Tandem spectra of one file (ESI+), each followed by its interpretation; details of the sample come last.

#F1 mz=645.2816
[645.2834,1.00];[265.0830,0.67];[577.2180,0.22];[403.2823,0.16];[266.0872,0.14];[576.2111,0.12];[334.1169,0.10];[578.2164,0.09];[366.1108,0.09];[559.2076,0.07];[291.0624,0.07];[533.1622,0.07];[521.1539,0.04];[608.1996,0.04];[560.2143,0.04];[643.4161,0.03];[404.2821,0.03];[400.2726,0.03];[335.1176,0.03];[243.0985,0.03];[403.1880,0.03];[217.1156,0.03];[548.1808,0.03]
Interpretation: Neutral losses: C5H8 to 577.2180. Ranked ion formulas (unconfirmed): C33H45N2O9S+ (86% of fragment height). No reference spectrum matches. Retention 10.0 min.

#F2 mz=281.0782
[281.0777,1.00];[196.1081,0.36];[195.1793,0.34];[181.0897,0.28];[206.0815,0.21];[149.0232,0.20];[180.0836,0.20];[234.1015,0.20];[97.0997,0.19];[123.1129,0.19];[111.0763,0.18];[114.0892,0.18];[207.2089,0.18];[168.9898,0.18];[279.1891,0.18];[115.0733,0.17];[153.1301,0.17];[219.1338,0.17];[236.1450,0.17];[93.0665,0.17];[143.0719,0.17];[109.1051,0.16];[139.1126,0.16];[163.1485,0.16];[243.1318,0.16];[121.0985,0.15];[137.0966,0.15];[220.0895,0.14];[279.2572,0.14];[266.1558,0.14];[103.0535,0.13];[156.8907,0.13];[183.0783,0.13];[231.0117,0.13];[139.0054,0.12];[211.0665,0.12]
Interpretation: Tentative composition C15H14NaO4+. A better scan would help confirm this. Some main peaks are unassigned, so the spectrum may be mixed. Retention 10.1 min.

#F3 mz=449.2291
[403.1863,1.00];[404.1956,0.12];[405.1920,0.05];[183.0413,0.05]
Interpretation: C26H34NaO5+; most likely C26H34O5 as [M+Na]+. No structure assigned. Estimated probability 0.76. Retention 10.2 min.
Annotated peaks: m/z 404.1956 C24H29NaO4+•; m/z 403.1863 C24H28NaO4+; m/z 183.0413 C10H8NaO2+

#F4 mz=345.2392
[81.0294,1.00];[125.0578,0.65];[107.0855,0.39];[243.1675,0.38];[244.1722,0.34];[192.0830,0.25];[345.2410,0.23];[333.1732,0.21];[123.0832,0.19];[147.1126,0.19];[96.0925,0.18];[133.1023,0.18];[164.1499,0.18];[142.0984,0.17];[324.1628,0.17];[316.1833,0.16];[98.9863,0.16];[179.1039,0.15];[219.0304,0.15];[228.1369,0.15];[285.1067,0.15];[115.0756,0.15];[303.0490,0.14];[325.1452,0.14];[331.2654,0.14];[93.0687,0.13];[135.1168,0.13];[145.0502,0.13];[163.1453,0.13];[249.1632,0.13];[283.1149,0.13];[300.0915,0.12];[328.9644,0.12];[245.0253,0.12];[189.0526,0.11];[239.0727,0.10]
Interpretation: Tentative composition C20H34NaO3+. Some main peaks are unassigned, so the spectrum may be mixed. Retention 10.1 min.

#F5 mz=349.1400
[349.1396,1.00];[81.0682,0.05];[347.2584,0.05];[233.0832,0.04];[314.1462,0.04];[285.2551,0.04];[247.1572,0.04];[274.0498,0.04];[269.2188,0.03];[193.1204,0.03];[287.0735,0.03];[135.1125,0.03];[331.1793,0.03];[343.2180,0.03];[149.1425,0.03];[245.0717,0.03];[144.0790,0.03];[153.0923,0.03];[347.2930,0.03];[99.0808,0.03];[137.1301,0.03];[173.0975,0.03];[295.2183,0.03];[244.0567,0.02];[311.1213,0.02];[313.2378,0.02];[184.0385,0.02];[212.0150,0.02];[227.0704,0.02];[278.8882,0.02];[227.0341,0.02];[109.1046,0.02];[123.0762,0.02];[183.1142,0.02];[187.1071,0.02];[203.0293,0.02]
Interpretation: Tentative composition C20H22NaO4+. A better scan would help confirm this. Retention 10.2 min.

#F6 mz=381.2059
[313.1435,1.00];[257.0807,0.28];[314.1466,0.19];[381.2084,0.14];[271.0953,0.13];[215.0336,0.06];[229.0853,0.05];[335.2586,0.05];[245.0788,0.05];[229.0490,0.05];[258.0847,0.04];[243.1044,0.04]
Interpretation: C24H29O4+; most likely C24H28O4 as [M+H]+. No structure assigned. Retention 10.0 min.

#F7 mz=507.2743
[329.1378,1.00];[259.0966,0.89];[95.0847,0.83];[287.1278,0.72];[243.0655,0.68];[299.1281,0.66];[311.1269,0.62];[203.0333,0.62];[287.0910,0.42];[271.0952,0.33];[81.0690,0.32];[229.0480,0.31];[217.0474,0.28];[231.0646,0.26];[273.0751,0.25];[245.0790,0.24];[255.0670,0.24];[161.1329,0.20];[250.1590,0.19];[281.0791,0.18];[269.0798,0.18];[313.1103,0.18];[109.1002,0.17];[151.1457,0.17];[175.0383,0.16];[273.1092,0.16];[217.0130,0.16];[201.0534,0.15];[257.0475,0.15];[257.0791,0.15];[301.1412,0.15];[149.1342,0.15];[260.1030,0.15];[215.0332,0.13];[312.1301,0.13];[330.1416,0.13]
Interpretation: Fragments with one fitting formula: 109.1002 C8H13+, 95.0847 C7H11+, 81.0690 C6H9+. Formula: undetermined. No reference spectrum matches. Retention 10.2 min.

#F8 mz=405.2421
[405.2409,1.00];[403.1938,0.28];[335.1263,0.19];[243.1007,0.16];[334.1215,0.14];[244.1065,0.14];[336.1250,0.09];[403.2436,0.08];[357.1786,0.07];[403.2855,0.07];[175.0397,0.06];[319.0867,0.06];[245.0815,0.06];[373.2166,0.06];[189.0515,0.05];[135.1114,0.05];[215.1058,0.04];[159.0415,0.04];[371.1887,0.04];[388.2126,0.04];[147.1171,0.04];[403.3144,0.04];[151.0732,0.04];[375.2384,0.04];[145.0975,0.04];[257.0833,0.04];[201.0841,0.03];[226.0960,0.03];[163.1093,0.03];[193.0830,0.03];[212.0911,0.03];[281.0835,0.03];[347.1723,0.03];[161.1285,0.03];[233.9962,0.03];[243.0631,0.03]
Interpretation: Neutral losses: CH4O to 373.2166. Fragments with one fitting formula: 135.1114 C5H15N2O2+. Formula: undetermined. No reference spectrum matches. Retention 10.2 min.

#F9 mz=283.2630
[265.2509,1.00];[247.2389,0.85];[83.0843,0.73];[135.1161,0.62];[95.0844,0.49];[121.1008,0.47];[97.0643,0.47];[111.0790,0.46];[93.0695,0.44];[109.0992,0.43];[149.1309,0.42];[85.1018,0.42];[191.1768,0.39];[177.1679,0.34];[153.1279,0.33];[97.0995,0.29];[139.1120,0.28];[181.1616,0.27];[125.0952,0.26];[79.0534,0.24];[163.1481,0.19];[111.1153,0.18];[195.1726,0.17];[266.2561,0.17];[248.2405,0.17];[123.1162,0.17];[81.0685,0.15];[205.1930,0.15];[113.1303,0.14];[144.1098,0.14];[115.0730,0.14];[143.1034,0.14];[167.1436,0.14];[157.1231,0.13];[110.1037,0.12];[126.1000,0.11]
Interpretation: Composition C18H35O2+; not identified further. A better scan would help confirm this. Estimated probability 0.98. Retention 10.1 min.
Annotated peaks: m/z 265.2509 C18H33O+; m/z 195.1726 C13H23O+; m/z 149.1309 C11H17+; m/z 139.1120 C9H15O+; m/z 135.1161 C10H15+; m/z 125.0952 C8H13O+; m/z 123.1162 C9H15+; m/z 121.1008 C9H13+; m/z 111.1153 C8H15+; m/z 111.0790 C7H11O+; m/z 97.0643 C6H9O+; m/z 95.0844 C7H11+; m/z 93.0695 C7H9+; m/z 85.1018 C6H13+; m/z 83.0843 C6H11+; m/z 79.0534 C6H7+

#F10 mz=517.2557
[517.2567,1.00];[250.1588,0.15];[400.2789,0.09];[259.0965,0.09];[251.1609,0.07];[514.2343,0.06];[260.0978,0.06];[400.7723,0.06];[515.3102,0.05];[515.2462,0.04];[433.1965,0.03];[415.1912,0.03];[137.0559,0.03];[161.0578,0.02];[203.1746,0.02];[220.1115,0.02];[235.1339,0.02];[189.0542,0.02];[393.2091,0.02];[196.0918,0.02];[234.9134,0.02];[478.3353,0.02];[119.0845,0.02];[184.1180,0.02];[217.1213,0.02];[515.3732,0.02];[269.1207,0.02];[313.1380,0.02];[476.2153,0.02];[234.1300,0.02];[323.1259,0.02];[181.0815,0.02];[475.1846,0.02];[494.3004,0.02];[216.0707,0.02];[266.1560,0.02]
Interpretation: Tentative composition C30H38NaO6+. This ion alone may not settle the call. Retention 10.0 min.

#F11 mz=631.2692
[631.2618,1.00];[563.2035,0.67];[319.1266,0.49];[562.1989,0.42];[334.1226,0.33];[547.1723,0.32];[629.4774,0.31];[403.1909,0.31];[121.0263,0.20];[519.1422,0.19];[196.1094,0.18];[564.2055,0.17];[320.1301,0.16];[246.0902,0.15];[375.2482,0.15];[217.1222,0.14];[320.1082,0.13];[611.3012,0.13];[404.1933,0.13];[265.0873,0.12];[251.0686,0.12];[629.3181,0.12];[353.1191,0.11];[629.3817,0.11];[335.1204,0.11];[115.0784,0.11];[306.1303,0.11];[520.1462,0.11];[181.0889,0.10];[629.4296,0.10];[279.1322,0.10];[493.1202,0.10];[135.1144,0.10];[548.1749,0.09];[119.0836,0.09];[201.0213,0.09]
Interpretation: Ranked ion formulas (unconfirmed): C28H43N2O14+ (86% of fragment height). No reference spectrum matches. Retention 10.1 min.

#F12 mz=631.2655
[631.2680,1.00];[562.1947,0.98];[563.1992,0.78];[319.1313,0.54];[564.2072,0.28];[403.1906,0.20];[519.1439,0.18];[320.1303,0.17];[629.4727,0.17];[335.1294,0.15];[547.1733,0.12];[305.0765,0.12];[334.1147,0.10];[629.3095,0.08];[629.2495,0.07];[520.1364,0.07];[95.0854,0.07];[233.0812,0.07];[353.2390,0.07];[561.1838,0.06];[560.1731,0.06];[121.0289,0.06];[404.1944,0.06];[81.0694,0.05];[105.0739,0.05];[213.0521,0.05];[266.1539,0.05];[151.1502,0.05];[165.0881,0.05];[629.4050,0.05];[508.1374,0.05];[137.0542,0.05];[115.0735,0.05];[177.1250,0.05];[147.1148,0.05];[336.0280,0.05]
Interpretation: Fragments with one fitting formula: 95.0854 C7H11+, 81.0694 C6H9+. Formula: undetermined. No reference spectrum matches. Retention 10.1 min.

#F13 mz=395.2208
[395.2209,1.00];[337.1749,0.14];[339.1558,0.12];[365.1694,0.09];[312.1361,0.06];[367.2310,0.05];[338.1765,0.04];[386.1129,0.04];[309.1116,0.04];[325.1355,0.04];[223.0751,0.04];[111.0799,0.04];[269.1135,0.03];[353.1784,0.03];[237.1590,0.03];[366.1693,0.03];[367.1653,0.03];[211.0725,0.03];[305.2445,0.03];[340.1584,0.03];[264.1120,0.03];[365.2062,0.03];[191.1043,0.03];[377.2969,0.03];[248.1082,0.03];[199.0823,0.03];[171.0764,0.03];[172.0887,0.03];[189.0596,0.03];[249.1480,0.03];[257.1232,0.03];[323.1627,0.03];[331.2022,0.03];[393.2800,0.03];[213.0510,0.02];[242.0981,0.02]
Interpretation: Tentative composition C25H31O4+. A better scan would help confirm this. Retention 10.2 min.

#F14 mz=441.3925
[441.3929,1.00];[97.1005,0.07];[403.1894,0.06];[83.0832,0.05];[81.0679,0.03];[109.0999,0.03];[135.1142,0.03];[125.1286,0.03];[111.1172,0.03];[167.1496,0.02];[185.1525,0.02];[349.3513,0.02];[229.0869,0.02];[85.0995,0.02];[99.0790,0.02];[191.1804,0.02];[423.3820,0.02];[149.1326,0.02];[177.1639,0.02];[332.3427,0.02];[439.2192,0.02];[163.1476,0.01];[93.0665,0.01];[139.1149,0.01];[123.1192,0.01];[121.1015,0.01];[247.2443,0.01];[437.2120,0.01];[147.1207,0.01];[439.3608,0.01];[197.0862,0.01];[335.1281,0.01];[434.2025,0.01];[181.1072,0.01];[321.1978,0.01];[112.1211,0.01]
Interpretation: Tentatively the lipid MG 24:1 (C27H52O4, [M+H]+). Retention 10.2 min.

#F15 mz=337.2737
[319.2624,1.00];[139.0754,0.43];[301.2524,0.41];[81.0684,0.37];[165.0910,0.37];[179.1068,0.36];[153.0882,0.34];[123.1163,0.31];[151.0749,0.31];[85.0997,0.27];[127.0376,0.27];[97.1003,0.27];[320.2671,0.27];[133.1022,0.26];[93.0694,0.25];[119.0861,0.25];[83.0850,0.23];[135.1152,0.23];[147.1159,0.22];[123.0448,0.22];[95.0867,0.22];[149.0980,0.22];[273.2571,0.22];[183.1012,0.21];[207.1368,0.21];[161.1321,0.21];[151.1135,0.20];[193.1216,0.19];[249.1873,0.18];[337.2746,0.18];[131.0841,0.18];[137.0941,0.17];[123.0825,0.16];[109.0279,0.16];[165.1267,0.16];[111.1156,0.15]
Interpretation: C21H37O3+; most likely C21H36O3 as [M+H]+. No structure assigned. Estimated probability 0.80. Retention 10.2 min.
Annotated peaks: m/z 337.2746 C21H37O3+ precursor; m/z 319.2624 C21H35O2+; m/z 301.2524 C21H33O+; m/z 273.2571 C20H33+; m/z 207.1368 C13H19O2+; m/z 193.1216 C12H17O2+; m/z 183.1012 C10H15O3+; m/z 179.1068 C11H15O2+; m/z 165.1267 C11H17O+; m/z 165.0910 C10H13O2+; m/z 161.1321 C12H17+; m/z 151.0749 C9H11O2+; m/z 147.1159 C11H15+; m/z 139.0754 C8H11O2+; m/z 135.1152 C10H15+; m/z 131.0841 C10H11+; m/z 127.0376 C6H7O3+; m/z 123.1163 C9H15+; m/z 111.1156 C8H15+; m/z 109.0279 C6H5O2+; m/z 97.1003 C7H13+; m/z 93.0694 C7H9+; m/z 83.0850 C6H11+

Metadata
Organism: Citrus sinensis
Instrument: maXis 4G
Preparation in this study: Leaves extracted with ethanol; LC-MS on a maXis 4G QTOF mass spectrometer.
Method: maXis 4G LC-MS
Extract: ethanol
Material: leaf
Study: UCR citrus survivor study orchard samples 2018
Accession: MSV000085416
